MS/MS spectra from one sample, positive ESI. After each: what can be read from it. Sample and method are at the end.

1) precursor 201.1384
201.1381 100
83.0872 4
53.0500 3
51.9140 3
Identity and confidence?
The ion is C13H17N2+. This scan alone may not settle the call. It comes off at 615 s.

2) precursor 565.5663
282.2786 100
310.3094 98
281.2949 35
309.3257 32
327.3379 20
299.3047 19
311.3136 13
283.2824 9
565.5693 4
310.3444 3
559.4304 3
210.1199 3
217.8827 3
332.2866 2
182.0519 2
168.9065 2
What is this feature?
Likely N-[2-(hexadecanoylamino)ethyl]octadecanamide, CCCCCCCCCCCCCCCCCC(=O)NCCNC(=O)CCCCCCCCCCCCCCC or a close isomer (C36H72N2O2, [M+H]+). Confidence 0.73. It comes off at 616 s.
Chance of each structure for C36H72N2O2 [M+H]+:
N-[2-(hexadecanoylamino)ethyl]octadecanamide, CCCCCCCCCCCCCCCCCC(=O)NCCNC(=O)CCCCCCCCCCCCCCC 0.73
not listed 0.27
Peak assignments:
565.5693 C36H73N2O2+ (precursor)
327.3379 C20H43N2O+
310.3094 C20H40NO+
309.3257 C20H41N2+
299.3047 C18H39N2O+
282.2786 C18H36NO+
281.2949 C18H37N2+

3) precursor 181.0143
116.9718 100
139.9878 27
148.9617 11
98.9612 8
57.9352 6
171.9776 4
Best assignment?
Reads as inorganic or metal-containing ion. Confidence 0.80. It comes off at 617 s.

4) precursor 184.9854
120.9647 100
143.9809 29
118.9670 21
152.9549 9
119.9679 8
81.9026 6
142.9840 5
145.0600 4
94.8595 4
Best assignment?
Reads as inorganic or metal-containing ion. Confidence 0.80. It comes off at 619 s.

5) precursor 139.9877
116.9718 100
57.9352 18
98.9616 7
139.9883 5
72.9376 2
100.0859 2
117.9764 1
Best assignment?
Reads as inorganic or metal-containing ion. Confidence 0.80. It comes off at 622 s.

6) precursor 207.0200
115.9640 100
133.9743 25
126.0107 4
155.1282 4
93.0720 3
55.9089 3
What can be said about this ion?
Reads as inorganic or metal-containing ion. This scan alone may not settle the call. Confidence 0.78. It comes off at 623 s.

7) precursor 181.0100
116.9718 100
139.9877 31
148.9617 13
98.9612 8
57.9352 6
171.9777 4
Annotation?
Reads as inorganic or metal-containing ion. Confidence 0.80. It comes off at 627 s.

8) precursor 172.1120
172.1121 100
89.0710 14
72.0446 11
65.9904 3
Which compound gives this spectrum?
Tentative composition C12H14N+. This scan alone may not settle the call. It comes off at 639 s.

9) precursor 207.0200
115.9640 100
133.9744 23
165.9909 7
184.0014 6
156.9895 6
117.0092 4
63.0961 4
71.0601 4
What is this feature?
Reads as inorganic or metal-containing ion. This scan alone may not settle the call. Confidence 0.78. It comes off at 648 s.

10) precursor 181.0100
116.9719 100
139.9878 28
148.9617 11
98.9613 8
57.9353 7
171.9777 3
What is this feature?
Reads as inorganic or metal-containing ion. Confidence 0.80. It comes off at 658 s.

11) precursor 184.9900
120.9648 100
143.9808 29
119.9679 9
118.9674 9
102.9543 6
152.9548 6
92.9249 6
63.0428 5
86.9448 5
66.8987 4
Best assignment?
Reads as inorganic or metal-containing ion. Confidence 0.80. It comes off at 660 s.

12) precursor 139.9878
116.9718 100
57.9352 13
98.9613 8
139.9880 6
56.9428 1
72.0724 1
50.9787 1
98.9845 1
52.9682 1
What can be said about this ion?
Reads as inorganic or metal-containing ion. Confidence 0.80. It comes off at 664 s.

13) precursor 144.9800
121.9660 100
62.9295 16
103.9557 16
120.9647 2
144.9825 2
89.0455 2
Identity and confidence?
Reads as inorganic or metal-containing ion. This scan alone may not settle the call. Confidence 0.78. It comes off at 675 s.

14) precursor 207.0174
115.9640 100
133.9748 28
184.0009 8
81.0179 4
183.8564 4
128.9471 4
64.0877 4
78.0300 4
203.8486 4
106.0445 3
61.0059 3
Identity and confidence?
Reads as inorganic or metal-containing ion. Confidence 0.80. It comes off at 682 s.

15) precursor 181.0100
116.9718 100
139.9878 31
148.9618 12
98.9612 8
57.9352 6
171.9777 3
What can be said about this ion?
Reads as inorganic or metal-containing ion. Confidence 0.80. It comes off at 688 s.

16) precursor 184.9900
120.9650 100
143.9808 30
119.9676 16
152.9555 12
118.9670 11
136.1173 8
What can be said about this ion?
Reads as inorganic or metal-containing ion. Confidence 0.80. It comes off at 690 s.

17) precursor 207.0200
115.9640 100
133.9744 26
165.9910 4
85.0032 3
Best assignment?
Reads as inorganic or metal-containing ion. Confidence 0.80. It comes off at 693 s.

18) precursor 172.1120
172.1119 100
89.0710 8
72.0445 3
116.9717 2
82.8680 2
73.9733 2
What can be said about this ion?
Tentative composition C12H14N+. It comes off at 700 s.

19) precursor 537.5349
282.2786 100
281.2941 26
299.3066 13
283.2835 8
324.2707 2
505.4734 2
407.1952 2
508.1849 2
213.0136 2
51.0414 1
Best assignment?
Tentatively N-[2-(hexadecanoylamino)ethyl]hexadecanamide, CCCCCCCCCCCCCCCC(=O)NCCNC(=O)CCCCCCCCCCCCCCC or a related isomer (C34H68N2O2, [M+H]+). Confidence 0.68. It comes off at 701 s.
Chance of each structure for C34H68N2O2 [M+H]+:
N-[2-(hexadecanoylamino)ethyl]hexadecanamide, CCCCCCCCCCCCCCCC(=O)NCCNC(=O)CCCCCCCCCCCCCCC 0.68
not listed 0.32
Peak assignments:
299.3066 C18H39N2O+
282.2786 C18H36NO+
281.2941 C18H37N2+

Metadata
Organism or sample type: Rattus
Instrument: Q Exactive
Preparation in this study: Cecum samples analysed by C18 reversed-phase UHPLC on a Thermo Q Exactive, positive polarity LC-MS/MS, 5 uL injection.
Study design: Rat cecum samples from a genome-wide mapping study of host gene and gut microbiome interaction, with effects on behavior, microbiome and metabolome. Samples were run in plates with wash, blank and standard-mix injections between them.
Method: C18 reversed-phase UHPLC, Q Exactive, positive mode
Material: cecum
Data set: SEED - Rat Cecum
Tags: SEED, CMI, rat, cecum
